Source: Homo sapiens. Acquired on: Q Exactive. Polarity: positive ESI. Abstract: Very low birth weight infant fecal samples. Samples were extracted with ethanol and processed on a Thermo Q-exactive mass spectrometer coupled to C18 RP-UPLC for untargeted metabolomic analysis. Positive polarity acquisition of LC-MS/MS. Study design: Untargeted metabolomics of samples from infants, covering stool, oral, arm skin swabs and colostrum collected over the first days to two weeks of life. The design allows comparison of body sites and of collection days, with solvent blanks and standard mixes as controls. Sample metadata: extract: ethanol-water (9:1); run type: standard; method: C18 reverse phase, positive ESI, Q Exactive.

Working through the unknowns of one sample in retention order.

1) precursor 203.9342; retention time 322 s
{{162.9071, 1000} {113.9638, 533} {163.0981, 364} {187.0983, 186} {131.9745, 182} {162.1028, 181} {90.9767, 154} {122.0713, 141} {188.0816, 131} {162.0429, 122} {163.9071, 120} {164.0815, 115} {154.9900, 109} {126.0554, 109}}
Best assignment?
Reads as inorganic or metal-containing ion. A better scan would help confirm this.

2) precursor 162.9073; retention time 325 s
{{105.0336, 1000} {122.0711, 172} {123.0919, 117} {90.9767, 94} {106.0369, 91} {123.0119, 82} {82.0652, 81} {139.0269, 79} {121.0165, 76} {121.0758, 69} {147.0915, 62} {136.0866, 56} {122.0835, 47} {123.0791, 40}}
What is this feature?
No confident formula. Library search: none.

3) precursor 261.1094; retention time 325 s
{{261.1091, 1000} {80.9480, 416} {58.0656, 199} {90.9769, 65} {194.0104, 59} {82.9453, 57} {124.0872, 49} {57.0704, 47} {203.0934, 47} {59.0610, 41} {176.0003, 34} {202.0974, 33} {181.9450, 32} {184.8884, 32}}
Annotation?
Low-mass fragments fit 59.0610 C2H7N2+, 58.0656 C3H8N+, 57.0704 C4H9+. No confident formula. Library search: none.

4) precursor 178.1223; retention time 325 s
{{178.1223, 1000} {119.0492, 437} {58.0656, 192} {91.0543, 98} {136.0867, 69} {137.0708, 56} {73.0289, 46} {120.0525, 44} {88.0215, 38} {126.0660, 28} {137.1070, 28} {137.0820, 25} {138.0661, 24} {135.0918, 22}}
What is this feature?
Composition C11H16NO+; not identified further. A better scan would help confirm this.
Candidates for C11H16NO [M]+, with the chance of each: trimethyl(phenacyl)azanium, C[N+](C)(C)CC(=O)c1ccccc1, p=36%; (2-formylphenyl)methyl-trimethylazanium, C[N+](C)(C)Cc1ccccc1C=O, p=13%; (3-formylphenyl)methyl-trimethylazanium, C[N+](C)(C)Cc1cccc(C=O)c1, p=9%; (4-formylphenyl)methyl-trimethylazanium, C[N+](C)(C)Cc1ccc(C=O)cc1, p=3%; not listed, p=39%
Fragment ions: 178.1223 precursor; 119.0492 C8H7O+ (loss of C3H9N); 91.0543 C7H7+ (loss of C4H9NO); 58.0656 C3H8N+

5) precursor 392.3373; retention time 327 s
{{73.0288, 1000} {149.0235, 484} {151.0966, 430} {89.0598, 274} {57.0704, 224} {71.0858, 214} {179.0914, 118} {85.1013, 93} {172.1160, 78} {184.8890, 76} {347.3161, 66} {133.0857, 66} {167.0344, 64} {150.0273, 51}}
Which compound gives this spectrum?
C21H46NO5+; most likely C21H42O5 as [M+NH4]+. No structure assigned.
Candidates for C21H42O5 [M+NH4]+, with the chance of each: CCCCCCCCCCCCCCOCCOCCOCCOC=O (in silico), p=17%; not listed, p=83%
Fragment ions: 347.3161 C20H43O4+ (loss of CH3NO); 179.0914 C7H15O5+; 151.0966 C6H15O4+; 85.1013 C6H13+; 73.0288 C3H5O2+; 71.0858 C5H11+; 57.0704 C4H9+

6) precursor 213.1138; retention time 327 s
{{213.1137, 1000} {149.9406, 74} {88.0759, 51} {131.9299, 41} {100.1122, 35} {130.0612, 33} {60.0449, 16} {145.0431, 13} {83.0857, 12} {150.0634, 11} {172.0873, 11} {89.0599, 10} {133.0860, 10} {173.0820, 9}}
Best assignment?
Best ion formula, uncertain: C12H13N4+. Another ion of the same compound would help confirm this.

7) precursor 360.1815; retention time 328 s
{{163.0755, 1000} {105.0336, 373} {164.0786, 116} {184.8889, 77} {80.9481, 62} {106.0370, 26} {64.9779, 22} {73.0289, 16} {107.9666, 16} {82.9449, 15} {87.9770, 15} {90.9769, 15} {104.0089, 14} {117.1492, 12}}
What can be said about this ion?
C20H26NO5+; most likely C20H22O5 as [M+NH4]+. No structure assigned. A better scan would help confirm this.
Candidates for C20H22O5 [M+NH4]+, with the chance of each: Di(propylene glycol) dibenzoate, CC(COCC(C)OC(=O)c1ccccc1)OC(=O)c1ccccc1, p=27%; 2-(2-benzoyloxypropoxy)propyl benzoate, CC(COC(=O)c1ccccc1)OCC(C)OC(=O)c1ccccc1, p=11%; 3-(3-benzoyloxypropoxy)propyl benzoate, O=C(OCCCOCCCOC(=O)c1ccccc1)c1ccccc1, p=7%; 2-(1-benzoyloxypropan-2-yloxy)propyl benzoate, CC(COC(=O)c1ccccc1)OC(C)COC(=O)c1ccccc1, p=6%; not listed, p=49%
Fragment ions: 163.0755 C10H11O2+; 105.0336 C7H5O+

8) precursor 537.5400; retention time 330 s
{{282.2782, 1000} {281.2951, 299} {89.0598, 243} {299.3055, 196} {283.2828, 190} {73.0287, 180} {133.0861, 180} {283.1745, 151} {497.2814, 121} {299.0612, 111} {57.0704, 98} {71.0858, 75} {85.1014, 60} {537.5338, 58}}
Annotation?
Tentatively N-[2-(hexadecanoylamino)ethyl]hexadecanamide, CCCCCCCCCCCCCCCC(=O)NCCNC(=O)CCCCCCCCCCCCCCC or a related isomer (C34H68N2O2, [M+H]+).
Candidates for C34H68N2O2 [M+H]+, with the chance of each: N-[2-(hexadecanoylamino)ethyl]hexadecanamide, CCCCCCCCCCCCCCCC(=O)NCCNC(=O)CCCCCCCCCCCCCCC, p=67%; 2-hexyl-N-[2-(2-hexyldecanoylamino)ethyl]decanamide, CCCCCCCCC(CCCCCC)C(=O)NCCNC(=O)C(CCCCCC)CCCCCCCC, p=5%; not listed, p=28%
Fragment ions: 537.5338 precursor; 299.3055 C18H39N2O+; 282.2782 C18H36NO+; 281.2951 C18H37N2+; 85.1014 C6H13+; 73.0287 C3H5O2+; 71.0858 C5H11+; 57.0704 C4H9+

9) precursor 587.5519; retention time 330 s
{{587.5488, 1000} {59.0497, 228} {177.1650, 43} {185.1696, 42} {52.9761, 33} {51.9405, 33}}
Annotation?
Tentatively N-[2-(hexadecanoylamino)ethyl]octadecanamide, CCCCCCCCCCCCCCCCCC(=O)NCCNC(=O)CCCCCCCCCCCCCCC or a related isomer (C36H72N2O2, [M+Na]+). Another ion of the same compound would help confirm this.
Fragment ions: 587.5488 precursor; 177.1650 C13H21+; 59.0497 C3H7O+

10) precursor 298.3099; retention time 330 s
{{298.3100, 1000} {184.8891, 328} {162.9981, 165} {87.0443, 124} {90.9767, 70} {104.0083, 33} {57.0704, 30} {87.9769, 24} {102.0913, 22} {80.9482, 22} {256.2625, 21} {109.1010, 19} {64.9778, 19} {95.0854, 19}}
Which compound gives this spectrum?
Low-mass fragments fit 95.0854 C7H11+, 87.0443 C4H7O2+, 57.0704 C4H9+. No confident formula. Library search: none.

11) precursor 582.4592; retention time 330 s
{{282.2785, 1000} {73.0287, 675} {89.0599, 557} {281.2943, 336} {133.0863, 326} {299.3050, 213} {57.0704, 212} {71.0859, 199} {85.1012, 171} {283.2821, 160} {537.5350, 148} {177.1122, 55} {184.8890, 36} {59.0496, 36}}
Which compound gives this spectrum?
Best ion formula, uncertain: C30H64NO9+.
Fragment ions: 282.2785 C18H36NO+; 177.1122 C8H17O4+; 133.0863 C6H13O3+; 89.0599 C4H9O2+; 85.1012 C6H13+; 73.0287 C3H5O2+; 71.0859 C5H11+; 57.0704 C4H9+

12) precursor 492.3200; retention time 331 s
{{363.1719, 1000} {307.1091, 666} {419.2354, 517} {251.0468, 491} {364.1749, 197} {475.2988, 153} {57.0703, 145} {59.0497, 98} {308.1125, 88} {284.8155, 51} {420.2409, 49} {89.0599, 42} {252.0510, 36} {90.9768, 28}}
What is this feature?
Low-mass fragments fit 59.0497 C3H7O+, 57.0703 C4H9+. No confident formula. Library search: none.

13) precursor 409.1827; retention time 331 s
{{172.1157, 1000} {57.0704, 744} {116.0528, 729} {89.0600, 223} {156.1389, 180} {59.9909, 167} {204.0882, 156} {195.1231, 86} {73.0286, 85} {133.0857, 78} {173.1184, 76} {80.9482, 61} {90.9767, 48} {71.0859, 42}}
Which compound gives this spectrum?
Low-mass fragments fit 156.1389 C9H18NO+, 89.0600 C4H9O2+, 73.0286 C3H5O2+, 57.0704 C4H9+. Possible markers: 89.0600 (polyethylene glycol unit). No confident formula. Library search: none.

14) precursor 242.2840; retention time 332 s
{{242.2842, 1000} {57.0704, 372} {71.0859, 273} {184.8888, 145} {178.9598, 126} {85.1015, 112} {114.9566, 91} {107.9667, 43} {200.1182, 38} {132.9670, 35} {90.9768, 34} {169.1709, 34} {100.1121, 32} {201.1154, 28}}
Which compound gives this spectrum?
Composition C16H36N+; not identified further. A better scan would help confirm this.
Fragment ions: 242.2842 precursor; 100.1121 C6H14N+; 85.1015 C6H13+; 71.0859 C5H11+; 57.0704 C4H9+

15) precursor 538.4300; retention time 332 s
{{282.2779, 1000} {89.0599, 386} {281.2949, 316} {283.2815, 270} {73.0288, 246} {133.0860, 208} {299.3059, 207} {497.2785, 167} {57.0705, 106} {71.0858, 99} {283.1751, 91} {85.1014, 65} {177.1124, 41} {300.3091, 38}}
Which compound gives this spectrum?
Best ion formula, uncertain: C28H60NO8+.
Fragment ions: 283.1751 C12H27O7+; 282.2779 C18H36NO+; 85.1014 C6H13+; 73.0288 C3H5O2+; 71.0858 C5H11+; 57.0705 C4H9+

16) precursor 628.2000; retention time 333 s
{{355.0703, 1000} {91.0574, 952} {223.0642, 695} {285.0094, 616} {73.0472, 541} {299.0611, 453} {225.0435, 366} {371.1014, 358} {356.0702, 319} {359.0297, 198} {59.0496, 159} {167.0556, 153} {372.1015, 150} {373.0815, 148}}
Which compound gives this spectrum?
Reads as siloxane background ion.

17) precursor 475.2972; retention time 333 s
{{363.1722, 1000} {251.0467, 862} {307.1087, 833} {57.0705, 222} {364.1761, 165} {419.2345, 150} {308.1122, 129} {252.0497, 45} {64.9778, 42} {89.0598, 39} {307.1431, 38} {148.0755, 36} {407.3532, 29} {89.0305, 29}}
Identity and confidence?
C28H44O4P+; most likely C28H43O4P as [M+H]+. No structure assigned. Class: Organic phosphoric acids and derivatives.
Candidates for C28H43O4P [M+H]+, with the chance of each: bis(2,4-ditert-butylphenyl) hydrogen phosphate, CC(C)(C)c1ccc(OP(=O)(O)Oc2ccc(C(C)(C)C)cc2C(C)(C)C)c(C(C)(C)C)c1, p=30%; bis(2,6-ditert-butylphenyl) hydrogen phosphate, CC(C)(C)c1cccc(C(C)(C)C)c1OP(=O)(O)Oc1c(C(C)(C)C)cccc1C(C)(C)C, p=7%; CC(C)(C)CC(C)(C)c1ccc(OP(=O)(O)Oc2ccc(C(C)(C)CC(C)(C)C)cc2)cc1, p=4%; bis(3,5-ditert-butylphenyl) hydrogen phosphate, CC(C)(C)c1cc(OP(=O)(O)Oc2cc(C(C)(C)C)cc(C(C)(C)C)c2)cc(C(C)(C)C)c1, p=3%; not listed, p=56%
Fragment ions: 419.2345 C24H36O4P+ (loss of C4H8); 363.1722 C20H28O4P+; 307.1087 C16H20O4P+; 251.0467 C12H12O4P+; 57.0705 C4H9+

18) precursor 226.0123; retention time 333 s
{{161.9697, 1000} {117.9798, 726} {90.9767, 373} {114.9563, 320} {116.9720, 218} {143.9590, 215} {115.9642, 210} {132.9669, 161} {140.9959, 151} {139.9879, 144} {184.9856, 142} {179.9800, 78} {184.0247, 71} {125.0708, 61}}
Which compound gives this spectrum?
Reads as inorganic or metal-containing ion.

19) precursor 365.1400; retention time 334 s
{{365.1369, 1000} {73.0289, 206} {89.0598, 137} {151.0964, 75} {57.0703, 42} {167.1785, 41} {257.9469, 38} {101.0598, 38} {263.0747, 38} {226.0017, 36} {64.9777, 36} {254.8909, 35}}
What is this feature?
Low-mass fragments fit 89.0598 C4H9O2+, 73.0289 C3H5O2+, 57.0703 C4H9+. Possible markers: 89.0598 (polyethylene glycol unit). Formula candidates: C22H21O5+ (56% of fragment height). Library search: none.

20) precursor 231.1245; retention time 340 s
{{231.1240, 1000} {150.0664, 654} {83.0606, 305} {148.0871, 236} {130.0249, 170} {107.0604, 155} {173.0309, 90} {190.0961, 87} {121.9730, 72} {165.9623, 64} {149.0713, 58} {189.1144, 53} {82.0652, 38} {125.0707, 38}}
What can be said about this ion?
C12H15N4O+; most likely C12H14N4O as [M+H]+. No structure assigned. A better scan would help confirm this.
Fragment ions: 231.1240 precursor; 189.1144 C10H13N4+ (loss of C2H2O); 150.0664 C7H8N3O+ (loss of C5H7N); 149.0713 C8H9N2O+ (loss of C4H6N2); 148.0871 C8H10N3+ (loss of C4H5NO); 125.0707 C6H9N2O+; 107.0604 C6H7N2+; 83.0606 C4H7N2+; 82.0652 C5H8N+

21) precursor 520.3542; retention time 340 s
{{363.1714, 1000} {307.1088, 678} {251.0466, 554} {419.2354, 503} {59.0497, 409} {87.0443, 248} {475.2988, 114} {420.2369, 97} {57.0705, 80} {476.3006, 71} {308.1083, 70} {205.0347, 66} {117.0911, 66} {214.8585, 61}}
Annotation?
[M+NH4]+ of C30H47O4P; best candidate, uncertain: bis(2,4-ditert-butylphenyl) ethyl phosphate, CCOP(=O)(Oc1ccc(C(C)(C)C)cc1C(C)(C)C)Oc1ccc(C(C)(C)C)cc1C(C)(C)C.
Candidates for C30H47O4P [M+NH4]+, with the chance of each: bis(2,4-ditert-butylphenyl) ethyl phosphate, CCOP(=O)(Oc1ccc(C(C)(C)C)cc1C(C)(C)C)Oc1ccc(C(C)(C)C)cc1C(C)(C)C, p=63%; not listed, p=37%
Fragment ions: 475.2988 C28H44O4P+ (loss of C2H7N); 419.2354 C24H36O4P+; 363.1714 C20H28O4P+; 307.1088 C16H20O4P+; 251.0466 C12H12O4P+; 59.0497 C3H7O+; 57.0705 C4H9+

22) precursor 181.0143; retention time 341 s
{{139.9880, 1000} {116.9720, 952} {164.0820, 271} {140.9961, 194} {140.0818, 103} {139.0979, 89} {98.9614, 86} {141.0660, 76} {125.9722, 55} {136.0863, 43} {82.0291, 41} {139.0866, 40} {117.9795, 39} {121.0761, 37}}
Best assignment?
Reads as nickel adduct ion (NiC6H9N3+).

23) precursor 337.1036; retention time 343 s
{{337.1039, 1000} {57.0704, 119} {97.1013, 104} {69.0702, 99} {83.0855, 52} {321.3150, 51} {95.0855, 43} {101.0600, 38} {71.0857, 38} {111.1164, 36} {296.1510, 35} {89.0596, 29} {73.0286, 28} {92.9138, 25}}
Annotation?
Best ion formula, uncertain: C18H18NaO5+. A better scan would help confirm this.
Fragment ions: 337.1039 precursor; 101.0600 C5H9O2+; 97.1013 C7H13+; 95.0855 C7H11+; 83.0855 C6H11+; 73.0286 C3H5O2+; 71.0857 C5H11+; 69.0702 C5H9+; 57.0704 C4H9+

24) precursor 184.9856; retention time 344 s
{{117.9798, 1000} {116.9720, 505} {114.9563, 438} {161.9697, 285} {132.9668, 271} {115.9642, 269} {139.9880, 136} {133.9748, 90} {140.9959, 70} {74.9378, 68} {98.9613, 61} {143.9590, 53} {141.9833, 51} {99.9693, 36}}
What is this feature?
Reads as inorganic or metal-containing ion.

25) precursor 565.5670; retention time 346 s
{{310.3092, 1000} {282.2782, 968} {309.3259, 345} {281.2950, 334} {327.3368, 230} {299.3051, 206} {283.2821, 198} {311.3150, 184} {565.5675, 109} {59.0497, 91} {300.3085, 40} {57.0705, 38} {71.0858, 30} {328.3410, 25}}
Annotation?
Likely N-[2-(hexadecanoylamino)ethyl]octadecanamide, CCCCCCCCCCCCCCCCCC(=O)NCCNC(=O)CCCCCCCCCCCCCCC or a close isomer (C36H72N2O2, [M+H]+).
Candidates for C36H72N2O2 [M+H]+, with the chance of each: N-[2-(hexadecanoylamino)ethyl]octadecanamide, CCCCCCCCCCCCCCCCCC(=O)NCCNC(=O)CCCCCCCCCCCCCCC, p=73%; not listed, p=27%
Fragment ions: 565.5675 precursor; 327.3368 C20H43N2O+; 310.3092 C20H40NO+; 309.3259 C20H41N2+; 299.3051 C18H39N2O+; 282.2782 C18H36NO+; 281.2950 C18H37N2+; 59.0497 C3H7O+

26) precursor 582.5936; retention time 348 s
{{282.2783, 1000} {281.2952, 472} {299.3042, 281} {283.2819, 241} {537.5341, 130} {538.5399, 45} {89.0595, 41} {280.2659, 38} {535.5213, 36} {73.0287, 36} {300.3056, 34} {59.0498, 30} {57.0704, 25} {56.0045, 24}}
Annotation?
C36H76N3O2+; most likely C36H72N2O2 as [M+NH4]+. No structure assigned.
Candidates for C36H72N2O2 [M+NH4]+, with the chance of each: N-[2-(hexadecanoylamino)ethyl]octadecanamide, CCCCCCCCCCCCCCCCCC(=O)NCCNC(=O)CCCCCCCCCCCCCCC, p=62%; not listed, p=38%
Fragment ions: 537.5341 C34H69N2O2+ (loss of C2H7N); 299.3042 C18H39N2O+; 282.2783 C18H36NO+; 281.2952 C18H37N2+

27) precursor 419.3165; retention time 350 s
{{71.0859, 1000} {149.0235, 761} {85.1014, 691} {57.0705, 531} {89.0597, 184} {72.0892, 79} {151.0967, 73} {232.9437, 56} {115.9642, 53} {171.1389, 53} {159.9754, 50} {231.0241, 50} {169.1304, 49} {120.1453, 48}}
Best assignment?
Formula candidates: C26H43O4+ (70% of fragment height). If C26H43O4+: fragments: 171.1389 C10H19O2+, 151.0967 C6H15O4+, 149.0235 C8H5O3+, 85.1014 C6H13+, 71.0859 C5H11+, 57.0705 C4H9+. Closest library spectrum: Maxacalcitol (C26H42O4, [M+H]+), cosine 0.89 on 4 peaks; too weak to name it.

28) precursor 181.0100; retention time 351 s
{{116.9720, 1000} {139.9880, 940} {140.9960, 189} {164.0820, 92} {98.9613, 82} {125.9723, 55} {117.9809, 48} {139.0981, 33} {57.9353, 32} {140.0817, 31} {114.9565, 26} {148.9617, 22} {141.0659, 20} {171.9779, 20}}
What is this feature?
Reads as inorganic or metal-containing ion. A better scan would help confirm this.

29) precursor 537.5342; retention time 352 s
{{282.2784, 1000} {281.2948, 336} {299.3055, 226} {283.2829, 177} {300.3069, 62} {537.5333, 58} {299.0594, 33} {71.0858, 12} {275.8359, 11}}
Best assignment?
Tentatively N-[2-(hexadecanoylamino)ethyl]hexadecanamide, CCCCCCCCCCCCCCCC(=O)NCCNC(=O)CCCCCCCCCCCCCCC or a related isomer (C34H68N2O2, [M+H]+).
Candidates for C34H68N2O2 [M+H]+, with the chance of each: N-[2-(hexadecanoylamino)ethyl]hexadecanamide, CCCCCCCCCCCCCCCC(=O)NCCNC(=O)CCCCCCCCCCCCCCC, p=68%; not listed, p=32%
Fragment ions: 537.5333 precursor; 299.3055 C18H39N2O+; 282.2784 C18H36NO+; 281.2948 C18H37N2+
